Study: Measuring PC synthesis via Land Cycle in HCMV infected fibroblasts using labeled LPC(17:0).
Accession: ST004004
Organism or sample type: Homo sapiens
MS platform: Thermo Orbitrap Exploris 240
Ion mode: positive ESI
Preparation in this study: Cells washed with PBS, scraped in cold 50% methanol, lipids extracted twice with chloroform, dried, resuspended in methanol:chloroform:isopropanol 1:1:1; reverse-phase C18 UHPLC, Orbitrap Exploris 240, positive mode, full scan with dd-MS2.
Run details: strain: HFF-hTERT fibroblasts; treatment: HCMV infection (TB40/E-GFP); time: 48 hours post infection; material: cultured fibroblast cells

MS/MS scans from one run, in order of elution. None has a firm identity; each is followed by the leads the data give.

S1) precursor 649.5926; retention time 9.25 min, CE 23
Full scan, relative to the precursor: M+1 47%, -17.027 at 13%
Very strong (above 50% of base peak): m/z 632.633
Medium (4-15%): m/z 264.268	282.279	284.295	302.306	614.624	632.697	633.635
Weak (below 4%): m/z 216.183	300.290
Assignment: Best ion formula, uncertain: C45H77O2+. This scan alone may not settle the call. Some main peaks are unassigned, so the spectrum may be mixed.

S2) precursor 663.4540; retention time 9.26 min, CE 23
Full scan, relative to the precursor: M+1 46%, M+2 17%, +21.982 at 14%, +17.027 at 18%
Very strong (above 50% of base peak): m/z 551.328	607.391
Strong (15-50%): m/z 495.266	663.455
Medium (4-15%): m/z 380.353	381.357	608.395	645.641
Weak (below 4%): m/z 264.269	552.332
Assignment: Mass differences fit C4H8 to 607.391. Likely Tris(2,4-di-tert-butylphenyl)phosphate, CC(C)(C)c1ccc(OP(=O)(Oc2ccc(C(C)(C)C)cc2C(C)(C)C)Oc2ccc(C(C)(C)C)cc2C(C)(C)C)c(C(C)(C)C)c1 (C42H63O4P, [M+H]+). Class: Organic phosphoric acids and derivatives. Estimated probability 0.78.
Possible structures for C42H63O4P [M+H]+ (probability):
0.78 Tris(2,4-di-tert-butylphenyl)phosphate, CC(C)(C)c1ccc(OP(=O)(Oc2ccc(C(C)(C)C)cc2C(C)(C)C)Oc2ccc(C(C)(C)C)cc2C(C)(C)C)c(C(C)(C)C)c1
0.22 other

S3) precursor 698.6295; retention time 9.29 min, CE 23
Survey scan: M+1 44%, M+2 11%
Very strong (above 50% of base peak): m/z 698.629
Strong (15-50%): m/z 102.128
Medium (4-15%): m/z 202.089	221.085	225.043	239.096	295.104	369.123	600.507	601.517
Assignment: Best ion formula, uncertain: C42H84NO6+. This scan alone may not settle the call.

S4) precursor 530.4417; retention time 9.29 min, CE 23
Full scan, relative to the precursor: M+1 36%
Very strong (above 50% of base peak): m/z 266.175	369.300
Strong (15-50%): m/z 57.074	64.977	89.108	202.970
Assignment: Best ion formula, uncertain: C30H60NO6+. This scan alone may not settle the call. Estimated probability 0.90.

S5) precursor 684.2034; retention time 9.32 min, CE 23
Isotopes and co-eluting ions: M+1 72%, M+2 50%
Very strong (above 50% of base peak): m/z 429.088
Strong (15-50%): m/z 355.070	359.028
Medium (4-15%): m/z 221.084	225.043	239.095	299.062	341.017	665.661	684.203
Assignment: Likely siloxane background ion. Estimated probability 0.95.

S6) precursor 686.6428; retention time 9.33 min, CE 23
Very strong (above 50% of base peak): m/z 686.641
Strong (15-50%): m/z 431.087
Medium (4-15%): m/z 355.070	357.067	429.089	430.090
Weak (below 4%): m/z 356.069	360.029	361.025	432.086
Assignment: Ion formula C43H85NNaO3+; adduct and structure open. Another ion of the same compound would help confirm this. The spectrum may be mixed.

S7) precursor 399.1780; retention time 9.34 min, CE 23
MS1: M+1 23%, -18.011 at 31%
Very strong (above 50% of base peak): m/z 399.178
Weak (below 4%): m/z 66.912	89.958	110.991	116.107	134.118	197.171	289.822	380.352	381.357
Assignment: No formula scored well. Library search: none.

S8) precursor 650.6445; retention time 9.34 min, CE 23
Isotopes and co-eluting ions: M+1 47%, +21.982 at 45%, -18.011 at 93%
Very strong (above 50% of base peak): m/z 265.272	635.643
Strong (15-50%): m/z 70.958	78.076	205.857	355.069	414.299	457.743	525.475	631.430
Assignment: Best ion formula, uncertain: C42H84NO3+. Another ion of the same compound would help confirm this. Some main peaks are unassigned, so the spectrum may be mixed.
